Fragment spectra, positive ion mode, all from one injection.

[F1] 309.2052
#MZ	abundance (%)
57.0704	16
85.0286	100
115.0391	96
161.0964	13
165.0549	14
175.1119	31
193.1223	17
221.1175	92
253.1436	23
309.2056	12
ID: Likely formula C18H28O4 ([M+H]+, ion C18H29O4+). Estimated probability 0.83. Eluted at 381 s.
Fragment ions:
- 57.0704 C4H9+
- 85.0286 C4H5O2+
- 115.0391 C5H7O3+
- 161.0964 C11H13O+
- 165.0549 C9H9O3+
- 175.1119 C12H15O+
- 193.1223 C12H17O2+
- 221.1175 C13H17O3+
- 253.1436 C14H21O4+
- 309.2056 C18H29O4+ precursor

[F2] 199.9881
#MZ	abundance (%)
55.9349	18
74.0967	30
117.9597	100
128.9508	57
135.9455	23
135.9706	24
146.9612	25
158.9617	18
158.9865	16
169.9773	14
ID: Reads as inorganic or metal-containing ion. Estimated probability 0.80. Eluted at 382 s.

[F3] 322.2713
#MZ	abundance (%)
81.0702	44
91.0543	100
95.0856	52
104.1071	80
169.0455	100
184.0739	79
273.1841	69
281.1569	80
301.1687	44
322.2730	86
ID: Fragments with one fitting formula: 104.1071 C5H14NO+, 95.0856 C7H11+, 91.0543 C7H7+, 81.0702 C6H9+. Possible markers: 104.1071 (choline), 91.0543 (benzyl or tropylium). Eluted at 383 s.

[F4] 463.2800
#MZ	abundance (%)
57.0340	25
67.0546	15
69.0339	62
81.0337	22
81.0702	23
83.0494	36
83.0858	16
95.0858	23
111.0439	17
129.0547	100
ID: Fragments with one fitting formula: 129.0547 C6H9O3+, 111.0439 C6H7O2+, 95.0858 C7H11+, 83.0858 C6H11+, 83.0494 C5H7O+, 81.0702 C6H9+, 81.0337 C5H5O+, 69.0339 C4H5O+, 67.0546 C5H7+, 57.0340 C3H5O+. Eluted at 383 s.

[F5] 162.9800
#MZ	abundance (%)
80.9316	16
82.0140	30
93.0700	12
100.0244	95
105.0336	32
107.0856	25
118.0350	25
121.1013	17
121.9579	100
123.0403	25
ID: No annotation. Eluted at 384 s.

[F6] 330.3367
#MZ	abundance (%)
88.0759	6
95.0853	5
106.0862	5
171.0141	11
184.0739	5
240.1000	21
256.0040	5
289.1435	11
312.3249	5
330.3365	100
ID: Best ion formula, uncertain: C20H44NO2+. Eluted at 386 s.

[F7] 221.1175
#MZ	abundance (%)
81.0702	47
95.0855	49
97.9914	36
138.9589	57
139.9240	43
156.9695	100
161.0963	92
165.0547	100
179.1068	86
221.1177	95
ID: Best ion formula, uncertain: C13H17O3+. Estimated probability 0.56. Eluted at 387 s.
Fragment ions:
- 81.0702 C6H9+
- 95.0855 C7H11+
- 161.0963 C11H13O+
- 165.0547 C9H9O3+
- 179.1068 C11H15O2+
- 221.1177 C13H17O3+ precursor

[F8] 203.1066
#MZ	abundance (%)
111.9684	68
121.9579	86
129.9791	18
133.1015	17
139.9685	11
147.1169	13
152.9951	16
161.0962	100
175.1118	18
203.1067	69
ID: Ion formula C13H15O2+; adduct and structure open. Another ion of the same compound would help confirm this. Eluted at 387 s.

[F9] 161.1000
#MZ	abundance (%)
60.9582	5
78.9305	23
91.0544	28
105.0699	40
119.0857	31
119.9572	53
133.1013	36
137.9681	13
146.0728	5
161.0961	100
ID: Unknown. Eluted at 387 s.

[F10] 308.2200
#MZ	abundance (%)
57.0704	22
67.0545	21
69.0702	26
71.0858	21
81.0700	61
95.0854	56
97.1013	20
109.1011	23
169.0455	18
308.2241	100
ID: Fragments with one fitting formula: 109.1011 C8H13+, 97.1013 C7H13+, 95.0854 C7H11+, 81.0700 C6H9+, 71.0858 C5H11+, 69.0702 C5H9+, 67.0545 C5H7+, 57.0704 C4H9+. Eluted at 387 s.

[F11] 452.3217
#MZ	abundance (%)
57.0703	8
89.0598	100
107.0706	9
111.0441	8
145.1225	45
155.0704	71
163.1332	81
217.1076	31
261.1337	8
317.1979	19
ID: [M+NH4]+ of C22H42O8, probably Bis[2-(2-butoxyethoxy)ethyl] hexandioate, CCCCOCCOCCOC(=O)CCCCC(=O)OCCOCCOCCCC. Estimated probability 0.70. Eluted at 388 s.
Structure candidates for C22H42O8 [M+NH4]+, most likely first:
- Bis[2-(2-butoxyethoxy)ethyl] hexandioate, CCCCOCCOCCOC(=O)CCCCC(=O)OCCOCCOCCCC 0.70
- bis[2-(2-butoxyethoxy)ethyl] 2-propylpropanedioate, CCCCOCCOCCOC(=O)C(CCC)C(=O)OCCOCCOCCCC 0.03
- something else 0.27
Fragment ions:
- 57.0703 C4H9+
- 89.0598 C4H9O2+
- 107.0706 C4H11O3+
- 111.0441 C6H7O2+
- 145.1225 C8H17O2+
- 155.0704 C8H11O3+
- 163.1332 C8H19O3+
- 217.1076 C10H17O5+

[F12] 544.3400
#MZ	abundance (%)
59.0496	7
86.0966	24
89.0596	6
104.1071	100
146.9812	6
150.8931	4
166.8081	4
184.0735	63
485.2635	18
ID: Probably LPC 20:4, C28H50NO7P, as [M+H]+. Estimated probability 0.90. Eluted at 389 s.
Fragment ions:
- 59.0496 C3H7O+
- 86.0966 C5H12N+
- 104.1071 C5H14NO+
- 184.0735 C5H15NO4P+

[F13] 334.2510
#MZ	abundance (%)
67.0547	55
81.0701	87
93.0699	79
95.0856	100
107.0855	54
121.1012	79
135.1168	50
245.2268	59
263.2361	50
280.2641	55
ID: Fragments with one fitting formula: 135.1168 C10H15+, 121.1012 C9H13+, 107.0855 C8H11+, 95.0856 C7H11+, 93.0699 C7H9+, 81.0701 C6H9+, 67.0547 C5H7+. Eluted at 389 s.

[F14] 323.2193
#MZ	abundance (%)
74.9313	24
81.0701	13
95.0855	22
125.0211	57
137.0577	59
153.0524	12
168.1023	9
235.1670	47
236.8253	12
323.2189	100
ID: Best ion formula, uncertain: C17H32NaO4+. A better scan would help confirm this. Estimated probability 0.70. Eluted at 390 s.
Fragment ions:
- 81.0701 C6H9+
- 95.0855 C7H11+
- 125.0211 C4H6NaO3+
- 137.0577 C6H10NaO2+
- 153.0524 C6H10NaO3+
- 235.1670 C13H24NaO2+
- 323.2189 C17H32NaO4+ precursor

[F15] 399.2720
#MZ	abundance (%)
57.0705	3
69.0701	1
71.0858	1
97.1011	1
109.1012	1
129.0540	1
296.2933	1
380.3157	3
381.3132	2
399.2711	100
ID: Fragments with one fitting formula: 109.1012 C8H13+, 97.1011 C7H13+, 71.0858 C5H11+, 69.0701 C5H9+, 57.0705 C4H9+. Eluted at 392 s.

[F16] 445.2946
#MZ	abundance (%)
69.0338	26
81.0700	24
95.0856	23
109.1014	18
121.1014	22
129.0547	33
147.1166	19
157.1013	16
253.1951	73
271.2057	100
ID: Best ion formula, uncertain: C27H41O5+. A better scan would help confirm this. Estimated probability 0.87. Eluted at 392 s.
Fragment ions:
- 69.0338 C4H5O+
- 81.0700 C6H9+
- 95.0856 C7H11+
- 109.1014 C8H13+
- 121.1014 C9H13+
- 129.0547 C6H9O3+
- 147.1166 C11H15+
- 157.1013 C12H13+
- 253.1951 C19H25+
- 271.2057 C19H27O+

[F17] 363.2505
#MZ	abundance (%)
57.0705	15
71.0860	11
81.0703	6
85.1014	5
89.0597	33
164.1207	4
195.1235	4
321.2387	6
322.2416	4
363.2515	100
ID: Ranked ion formulas (unconfirmed): C20H36NaO4+ (score 0.14, explains 71%). Fragments with one fitting formula: 89.0597 C4H9O2+, 85.1014 C6H13+, 81.0703 C6H9+, 71.0860 C5H11+, 57.0705 C4H9+. Possible markers: 89.0597 (polyethylene glycol unit). Eluted at 392 s.

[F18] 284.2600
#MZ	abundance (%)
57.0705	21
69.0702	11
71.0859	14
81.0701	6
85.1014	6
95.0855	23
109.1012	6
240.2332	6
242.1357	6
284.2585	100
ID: Best ion formula, uncertain: C17H34NO2+. Estimated probability 0.79. Eluted at 393 s.
Fragment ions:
- 57.0705 C4H9+
- 69.0702 C5H9+
- 71.0859 C5H11+
- 81.0701 C6H9+
- 85.1014 C6H13+
- 95.0855 C7H11+
- 109.1012 C8H13+
- 240.2332 C15H30NO+
- 284.2585 C17H34NO2+ precursor

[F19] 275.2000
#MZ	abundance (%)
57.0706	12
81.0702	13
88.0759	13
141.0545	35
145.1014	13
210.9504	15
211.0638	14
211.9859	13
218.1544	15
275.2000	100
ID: Fragments with one fitting formula: 145.1014 C11H13+, 81.0702 C6H9+, 57.0706 C4H9+. Eluted at 394 s.

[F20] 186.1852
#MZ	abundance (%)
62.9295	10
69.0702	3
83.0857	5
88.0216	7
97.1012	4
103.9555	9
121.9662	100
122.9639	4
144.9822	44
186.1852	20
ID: Best ion formula, uncertain: C11H24NO+. This spectrum alone may not be enough to confirm it. Some main peaks are unassigned, so the spectrum may be mixed. Eluted at 394 s.

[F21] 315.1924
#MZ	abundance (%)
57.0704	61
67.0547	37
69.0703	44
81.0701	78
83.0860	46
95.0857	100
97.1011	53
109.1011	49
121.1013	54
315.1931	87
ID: Best ion formula, uncertain: C18H28NaO3+. Another ion of the same compound would help confirm this. Estimated probability 0.67. Eluted at 395 s.
Fragment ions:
- 57.0704 C4H9+
- 67.0547 C5H7+
- 69.0703 C5H9+
- 81.0701 C6H9+
- 83.0860 C6H11+
- 95.0857 C7H11+
- 97.1011 C7H13+
- 109.1011 C8H13+
- 121.1013 C9H13+
- 315.1931 C18H28NaO3+ precursor

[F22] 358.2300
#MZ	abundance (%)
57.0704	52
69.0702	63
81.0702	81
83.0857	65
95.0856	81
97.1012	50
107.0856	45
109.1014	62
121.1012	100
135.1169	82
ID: Fragments with one fitting formula: 135.1169 C10H15+, 121.1012 C9H13+, 109.1014 C8H13+, 107.0856 C8H11+, 97.1012 C7H13+, 95.0856 C7H11+, 83.0857 C6H11+, 81.0702 C6H9+, 69.0702 C5H9+, 57.0704 C4H9+. Eluted at 395 s.

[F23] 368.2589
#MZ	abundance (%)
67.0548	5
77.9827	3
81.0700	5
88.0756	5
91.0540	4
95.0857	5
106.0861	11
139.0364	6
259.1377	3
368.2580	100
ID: Best ion formula, uncertain: C24H34NO2+. A better scan would help confirm this. Estimated probability 0.80. Eluted at 396 s.
Fragment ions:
- 67.0548 C5H7+
- 81.0700 C6H9+
- 88.0756 C4H10NO+
- 91.0540 C7H7+
- 95.0857 C7H11+
- 106.0861 C4H12NO2+
- 368.2580 C24H34NO2+ precursor

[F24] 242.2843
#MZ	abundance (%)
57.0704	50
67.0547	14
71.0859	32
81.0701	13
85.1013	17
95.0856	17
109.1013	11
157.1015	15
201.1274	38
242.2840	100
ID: Ion formula C16H36N+; adduct and structure open. Eluted at 396 s.

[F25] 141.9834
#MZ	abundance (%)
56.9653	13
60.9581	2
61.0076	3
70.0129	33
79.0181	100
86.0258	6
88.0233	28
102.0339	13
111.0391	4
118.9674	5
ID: Fragments with one fitting formula: 79.0181 C5H3O+. Eluted at 396 s.

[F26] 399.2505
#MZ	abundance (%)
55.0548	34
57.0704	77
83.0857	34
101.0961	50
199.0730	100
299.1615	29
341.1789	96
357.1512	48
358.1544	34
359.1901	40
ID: Tentatively Tri(butoxyethyl)phosphate, CCCCOCCOP(=O)(OCCOCCCC)OCCOCCCC (C18H39O7P, [M+H]+). Estimated probability 0.65. Eluted at 396 s.
Structure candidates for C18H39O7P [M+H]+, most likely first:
- Tri(butoxyethyl)phosphate, CCCCOCCOP(=O)(OCCOCCCC)OCCOCCCC 0.65
- tris(2-butan-2-yloxyethyl) phosphate, CCC(C)OCCOP(=O)(OCCOC(C)CC)OCCOC(C)CC 0.05
- tris[2-(2-methylpropoxy)ethyl] phosphate, CC(C)COCCOP(=O)(OCCOCC(C)C)OCCOCC(C)C 0.05
- something else 0.25
Fragment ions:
- 55.0548 C4H7+
- 57.0704 C4H9+
- 83.0857 C6H11+
- 101.0961 C6H13O+
- 199.0730 C6H16O5P+
- 299.1615 C12H28O6P+

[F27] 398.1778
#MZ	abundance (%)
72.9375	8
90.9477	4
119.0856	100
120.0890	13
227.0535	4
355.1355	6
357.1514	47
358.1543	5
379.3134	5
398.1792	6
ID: Reads as iron adduct ion (FeC16H38O5S+). Estimated probability 0.50. Eluted at 398 s.

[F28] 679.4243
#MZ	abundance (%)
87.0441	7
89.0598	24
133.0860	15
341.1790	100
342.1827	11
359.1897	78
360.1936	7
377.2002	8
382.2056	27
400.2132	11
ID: Fragments with one fitting formula: 133.0860 C6H13O3+, 89.0598 C4H9O2+, 87.0441 C4H7O2+. Possible markers: 133.0860 (polyethylene glycol unit), 89.0598 (polyethylene glycol unit). Eluted at 398 s.

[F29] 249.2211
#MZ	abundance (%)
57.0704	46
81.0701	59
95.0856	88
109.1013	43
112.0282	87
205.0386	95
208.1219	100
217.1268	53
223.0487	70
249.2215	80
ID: Ion formula C17H29O+; adduct and structure open. Some main peaks are unassigned, so the spectrum may be mixed. Eluted at 399 s.

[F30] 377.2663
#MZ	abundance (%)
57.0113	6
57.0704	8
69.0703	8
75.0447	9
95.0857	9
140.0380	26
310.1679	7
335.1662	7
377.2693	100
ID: Fragments with one fitting formula: 95.0857 C7H11+, 75.0447 C3H7O2+, 69.0703 C5H9+, 57.0704 C4H9+. Eluted at 400 s.

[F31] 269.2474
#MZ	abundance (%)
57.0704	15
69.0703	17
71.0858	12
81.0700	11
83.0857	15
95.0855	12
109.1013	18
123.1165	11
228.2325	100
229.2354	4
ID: Ion formula C17H33O2+; adduct and structure open. Estimated probability 0.99. Eluted at 401 s.
Fragment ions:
- 57.0704 C4H9+
- 69.0703 C5H9+
- 71.0858 C5H11+
- 81.0700 C6H9+
- 83.0857 C6H11+
- 95.0855 C7H11+
- 109.1013 C8H13+
- 123.1165 C9H15+

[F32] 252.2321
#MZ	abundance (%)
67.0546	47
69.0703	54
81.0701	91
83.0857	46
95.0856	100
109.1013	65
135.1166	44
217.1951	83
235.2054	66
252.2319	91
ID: Tentatively the lipid FA 16:2 amide (C16H29NO, [M+H]+). Estimated probability 0.55. Eluted at 403 s.
Fragment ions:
- 67.0546 C5H7+
- 69.0703 C5H9+
- 81.0701 C6H9+
- 83.0857 C6H11+
- 95.0856 C7H11+
- 109.1013 C8H13+
- 135.1166 C10H15+
- 217.1951 C16H25+
- 235.2054 C16H27O+
- 252.2319 C16H30NO+ precursor

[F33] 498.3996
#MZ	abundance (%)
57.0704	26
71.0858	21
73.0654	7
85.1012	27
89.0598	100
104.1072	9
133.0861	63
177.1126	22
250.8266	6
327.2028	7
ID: [M+NH4]+ of C25H52O8; a weak lead is CCCCCCCCCCCOCCOCCOCCOCCOCCOCCOCCO or something close to it. Likely class: Organooxygen compounds. Estimated probability 0.69. Eluted at 404 s.
Structure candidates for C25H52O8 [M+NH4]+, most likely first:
- CCCCCCCCCCCOCCOCCOCCOCCOCCOCCOCCO 0.69
- something else 0.31
Fragment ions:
- 57.0704 C4H9+
- 71.0858 C5H11+
- 73.0654 C4H9O+
- 85.1012 C6H13+
- 89.0598 C4H9O2+
- 133.0861 C6H13O3+
- 177.1126 C8H17O4+
- 327.2028 C14H31O8+

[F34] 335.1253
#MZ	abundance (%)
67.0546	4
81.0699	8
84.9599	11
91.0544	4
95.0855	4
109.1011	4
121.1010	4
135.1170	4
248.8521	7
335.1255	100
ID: Best ion formula, uncertain: C19H20NaO4+. Another ion of the same compound would help confirm this. Estimated probability 0.89. Eluted at 405 s.
Fragment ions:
- 67.0546 C5H7+
- 81.0699 C6H9+
- 91.0544 C7H7+
- 95.0855 C7H11+
- 109.1011 C8H13+
- 121.1010 C9H13+
- 135.1170 C10H15+
- 335.1255 C19H20NaO4+ precursor

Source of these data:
Species: Mus musculus
Mass spectrometer: Q Exactive
Strain: C57BL/6N
Health: healthy
Material: serum
Treatment: control (no sleep deprivation)
Extract: methanol-water (4:1)
Method: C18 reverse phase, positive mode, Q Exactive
Data set: ONR Primary - plasma
Tags: sleep, GNPS, plasma, metabolomics
Accession: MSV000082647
